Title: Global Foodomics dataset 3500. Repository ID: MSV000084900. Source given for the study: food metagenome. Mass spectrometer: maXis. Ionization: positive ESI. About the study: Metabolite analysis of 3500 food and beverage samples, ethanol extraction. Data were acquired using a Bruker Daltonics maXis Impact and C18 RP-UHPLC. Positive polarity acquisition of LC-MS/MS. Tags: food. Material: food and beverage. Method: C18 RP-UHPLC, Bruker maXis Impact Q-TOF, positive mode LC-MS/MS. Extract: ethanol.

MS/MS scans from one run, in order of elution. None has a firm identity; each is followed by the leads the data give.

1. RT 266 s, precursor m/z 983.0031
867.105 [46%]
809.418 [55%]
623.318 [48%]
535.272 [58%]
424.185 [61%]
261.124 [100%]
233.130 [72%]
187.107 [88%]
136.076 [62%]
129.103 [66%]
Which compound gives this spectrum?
Low-mass fragments fit 136.076 C8H10NO+, 129.103 C6H13N2O+. Often a marker: 136.076 (tyrosine immonium); isomers are possible.

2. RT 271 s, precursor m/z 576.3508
405.229 [54%] <C23H33O6+ loss of C5H13N7>
404.727 [100%]
391.231 [33%] <C15H31N6O6+ loss of C13H15N>
390.730 [60%]
342.203 [49%]
231.170 [47%]
211.143 [26%] <C9H17N5O+•>
183.150 [36%] <C10H19N2O+>
155.082 [29%] <C7H11N2O2+>
86.098 [33%]
What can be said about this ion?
Ion formula probably C28H46N7O6+. The call may need more than this one scan. Estimated probability 0.56.

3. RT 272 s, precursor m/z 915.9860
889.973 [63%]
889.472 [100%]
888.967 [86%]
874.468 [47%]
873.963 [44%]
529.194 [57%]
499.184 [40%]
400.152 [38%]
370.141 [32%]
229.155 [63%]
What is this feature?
No confident match or formula.

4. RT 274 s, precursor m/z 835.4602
835.462 [58%] <precursor>
625.378 [25%]
624.877 [28%]
421.173 [63%]
292.129 [100%]
229.156 [63%] <C11H21N2O3+>
197.128 [17%] <C8H15N5O+•>
181.098 [35%] <C9H13N2O2+>
169.133 [26%]
136.075 [93%] <C8H10NO+>
Best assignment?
Ion formula probably C39H63N8O12+. This scan alone may not settle the call. Estimated probability 0.59.

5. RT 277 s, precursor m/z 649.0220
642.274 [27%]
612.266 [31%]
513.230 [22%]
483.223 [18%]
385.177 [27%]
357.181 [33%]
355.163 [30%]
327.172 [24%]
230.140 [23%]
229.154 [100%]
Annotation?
Not annotated.

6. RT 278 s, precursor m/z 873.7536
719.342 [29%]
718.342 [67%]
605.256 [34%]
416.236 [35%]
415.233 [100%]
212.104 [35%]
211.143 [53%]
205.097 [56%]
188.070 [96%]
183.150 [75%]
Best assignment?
No annotation.

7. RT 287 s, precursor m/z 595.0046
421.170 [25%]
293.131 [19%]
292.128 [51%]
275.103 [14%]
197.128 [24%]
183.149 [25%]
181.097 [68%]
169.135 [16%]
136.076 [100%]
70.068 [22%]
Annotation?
Low-mass fragments fit 169.135 C9H17N2O+, 136.076 C8H10NO+. Often a marker: 136.076 (tyrosine immonium); isomers are possible.

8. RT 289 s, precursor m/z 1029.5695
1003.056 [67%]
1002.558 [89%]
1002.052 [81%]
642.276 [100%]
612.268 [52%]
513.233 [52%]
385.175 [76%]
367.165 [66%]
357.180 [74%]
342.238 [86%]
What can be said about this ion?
Mass differences fit HCN to 1002.558.

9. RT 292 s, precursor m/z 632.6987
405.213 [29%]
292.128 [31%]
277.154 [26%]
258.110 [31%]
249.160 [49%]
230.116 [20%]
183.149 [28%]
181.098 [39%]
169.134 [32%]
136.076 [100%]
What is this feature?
Unassigned.

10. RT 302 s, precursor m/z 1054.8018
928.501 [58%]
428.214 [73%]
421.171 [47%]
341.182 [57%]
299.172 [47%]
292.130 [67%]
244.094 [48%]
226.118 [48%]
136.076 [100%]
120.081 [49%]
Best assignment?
Low-mass fragments fit 120.081 C8H10N+. Often a marker: 120.081 (phenylalanine immonium); isomers are possible.

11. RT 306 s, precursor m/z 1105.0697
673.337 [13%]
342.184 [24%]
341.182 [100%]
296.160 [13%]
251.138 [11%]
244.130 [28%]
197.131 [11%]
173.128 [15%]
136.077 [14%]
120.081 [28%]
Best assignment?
Low-mass fragments fit 120.081 C8H10N+. Often a marker: 120.081 (phenylalanine immonium); isomers are possible.

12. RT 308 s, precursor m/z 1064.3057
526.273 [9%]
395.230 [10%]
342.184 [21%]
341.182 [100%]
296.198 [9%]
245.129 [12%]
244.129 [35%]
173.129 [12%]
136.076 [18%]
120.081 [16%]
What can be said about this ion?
Low-mass fragments fit 120.081 C8H10N+. Often a marker: 120.081 (phenylalanine immonium); isomers are possible.

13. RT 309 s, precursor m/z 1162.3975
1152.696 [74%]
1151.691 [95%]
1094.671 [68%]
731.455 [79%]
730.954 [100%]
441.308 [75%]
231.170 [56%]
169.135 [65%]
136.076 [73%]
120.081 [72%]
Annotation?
Low-mass fragments fit 169.135 C9H17N2O+, 136.076 C8H10NO+, 120.081 C8H10N+. Often a marker: 136.076 (tyrosine immonium), 120.081 (phenylalanine immonium); isomers are possible.

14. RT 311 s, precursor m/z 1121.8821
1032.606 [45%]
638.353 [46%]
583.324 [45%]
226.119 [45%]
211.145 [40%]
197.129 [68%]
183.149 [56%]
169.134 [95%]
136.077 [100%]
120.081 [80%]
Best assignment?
Low-mass fragments fit 136.077 C8H10NO+, 120.081 C8H10N+. Often a marker: 136.077 (tyrosine immonium), 120.081 (phenylalanine immonium); isomers are possible.

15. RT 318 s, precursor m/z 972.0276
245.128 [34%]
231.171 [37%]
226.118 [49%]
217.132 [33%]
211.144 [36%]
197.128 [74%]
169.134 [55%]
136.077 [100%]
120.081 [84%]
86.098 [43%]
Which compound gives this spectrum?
Low-mass fragments fit 136.077 C8H10NO+, 120.081 C8H10N+, 86.098 C5H12N+. Often a marker: 136.077 (tyrosine immonium), 120.081 (phenylalanine immonium), 86.098 (leucine or isoleucine immonium); isomers are possible.
